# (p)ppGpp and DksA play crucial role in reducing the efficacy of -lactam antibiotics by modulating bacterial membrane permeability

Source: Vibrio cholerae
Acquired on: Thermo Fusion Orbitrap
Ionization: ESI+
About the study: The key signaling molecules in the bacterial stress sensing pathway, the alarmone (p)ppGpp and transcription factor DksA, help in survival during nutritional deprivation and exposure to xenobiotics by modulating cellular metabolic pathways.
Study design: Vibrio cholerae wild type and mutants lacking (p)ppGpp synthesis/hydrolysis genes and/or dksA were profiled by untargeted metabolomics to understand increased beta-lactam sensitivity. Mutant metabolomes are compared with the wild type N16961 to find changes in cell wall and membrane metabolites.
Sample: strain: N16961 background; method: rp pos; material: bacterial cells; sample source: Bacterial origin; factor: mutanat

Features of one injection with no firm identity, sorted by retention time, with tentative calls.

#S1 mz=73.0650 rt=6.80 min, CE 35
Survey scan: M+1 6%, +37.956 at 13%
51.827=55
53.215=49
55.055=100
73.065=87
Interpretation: Precursor loses H2O to 55.055. Ion formula C4H9O+; adduct and structure open. A better scan would help confirm this.

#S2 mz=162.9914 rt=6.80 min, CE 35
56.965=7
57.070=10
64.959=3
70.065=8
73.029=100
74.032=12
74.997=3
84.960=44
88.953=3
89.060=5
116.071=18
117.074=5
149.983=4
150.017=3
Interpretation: Formula: undetermined. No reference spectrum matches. The spectrum may be mixed.

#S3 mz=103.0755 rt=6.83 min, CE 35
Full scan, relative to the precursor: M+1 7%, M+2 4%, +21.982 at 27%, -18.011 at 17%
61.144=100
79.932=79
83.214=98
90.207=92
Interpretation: Tentative composition C5H11O2+. A better scan would help confirm this. Some main peaks are unassigned, so the spectrum may be mixed.

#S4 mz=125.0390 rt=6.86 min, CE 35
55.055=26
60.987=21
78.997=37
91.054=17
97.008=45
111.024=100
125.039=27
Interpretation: Probably not a sample metabolite as such: aluminium adduct ion, AlC2H10O4+.

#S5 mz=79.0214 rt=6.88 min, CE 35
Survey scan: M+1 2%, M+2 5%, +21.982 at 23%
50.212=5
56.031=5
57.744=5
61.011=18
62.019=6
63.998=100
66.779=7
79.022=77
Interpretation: Precursor loses H2O to 61.011. Dimethyl sulfoxide, C[S+](C)[O-]; C2H6OS, [M+H]+. No standard was run.
Possible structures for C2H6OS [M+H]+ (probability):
  Dimethyl sulfoxide, C[S+](C)[O-] (90%)
  none of these (10%)

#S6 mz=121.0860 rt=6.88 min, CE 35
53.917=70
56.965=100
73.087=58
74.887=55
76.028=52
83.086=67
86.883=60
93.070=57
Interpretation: Tentative composition C5H13O3+. Some main peaks are unassigned, so the spectrum may be mixed. The spectrum may be mixed.

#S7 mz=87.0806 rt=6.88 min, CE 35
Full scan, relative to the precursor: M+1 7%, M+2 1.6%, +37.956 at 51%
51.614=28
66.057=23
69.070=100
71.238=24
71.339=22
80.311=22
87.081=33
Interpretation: Precursor loses H2O to 69.070. Ion formula C5H11O+; adduct and structure open. A better scan would help confirm this.

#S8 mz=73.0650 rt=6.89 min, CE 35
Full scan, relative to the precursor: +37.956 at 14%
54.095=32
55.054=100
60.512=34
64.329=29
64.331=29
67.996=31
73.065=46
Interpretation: Precursor loses H2O to 55.054. Ion formula C4H9O+; adduct and structure open.

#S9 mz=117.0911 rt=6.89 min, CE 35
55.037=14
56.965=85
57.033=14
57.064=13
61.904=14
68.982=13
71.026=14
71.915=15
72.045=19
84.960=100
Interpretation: Likely formula C6H12O2 ([M+H]+, ion C6H13O2+). Some main peaks are unassigned, so the spectrum may be mixed. The spectrum may be mixed.

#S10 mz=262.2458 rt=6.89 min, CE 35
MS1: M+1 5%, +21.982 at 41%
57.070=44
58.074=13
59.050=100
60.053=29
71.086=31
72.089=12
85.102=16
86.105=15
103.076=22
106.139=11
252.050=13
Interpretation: Likely formula C15H32O3 ([M+H]+, ion C15H33O3+). Likely class: Organooxygen compounds. What was isolated is the M+1 isotope of that ion.

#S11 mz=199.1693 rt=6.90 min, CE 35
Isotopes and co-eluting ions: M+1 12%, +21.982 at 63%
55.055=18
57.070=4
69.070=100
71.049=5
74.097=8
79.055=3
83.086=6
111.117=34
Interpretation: Main product ions: 111.117 C8H15+, 83.086 C6H11+, 69.070 C5H9+, 55.055 C4H7+. Likely formula C12H22O2 ([M+H]+, ion C12H23O2+).

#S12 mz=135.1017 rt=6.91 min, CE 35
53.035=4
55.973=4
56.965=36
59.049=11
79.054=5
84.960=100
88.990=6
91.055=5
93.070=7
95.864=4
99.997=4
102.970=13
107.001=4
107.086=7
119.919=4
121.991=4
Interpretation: Tentative composition C6H15O3+. Some main peaks are unassigned, so the spectrum may be mixed. The spectrum may be mixed.

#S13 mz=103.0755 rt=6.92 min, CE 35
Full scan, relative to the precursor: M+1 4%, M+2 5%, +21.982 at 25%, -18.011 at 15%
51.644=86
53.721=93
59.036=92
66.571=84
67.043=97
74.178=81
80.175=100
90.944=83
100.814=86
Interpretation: Likely formula C5H10O2 ([M+H]+, ion C5H11O2+). Some main peaks are unassigned, so the spectrum may be mixed.

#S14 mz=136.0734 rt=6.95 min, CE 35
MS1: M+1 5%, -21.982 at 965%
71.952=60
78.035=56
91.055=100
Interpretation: Ion formula C6H11NNaO+; adduct and structure open. Another ion of the same compound would help confirm this.

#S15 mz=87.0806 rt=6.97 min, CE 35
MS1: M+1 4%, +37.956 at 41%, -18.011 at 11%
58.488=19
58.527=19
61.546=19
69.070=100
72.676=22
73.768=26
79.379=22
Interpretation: Precursor loses H2O to 69.070. Ion formula C5H11O+; adduct and structure open. A better scan would help confirm this. Some main peaks are unassigned, so the spectrum may be mixed.

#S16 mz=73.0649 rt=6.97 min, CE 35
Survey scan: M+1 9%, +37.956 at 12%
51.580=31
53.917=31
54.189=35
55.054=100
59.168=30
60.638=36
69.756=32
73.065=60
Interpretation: Precursor loses H2O to 55.054. Likely formula C4H8O ([M+H]+, ion C4H9O+). Some main peaks are unassigned, so the spectrum may be mixed.
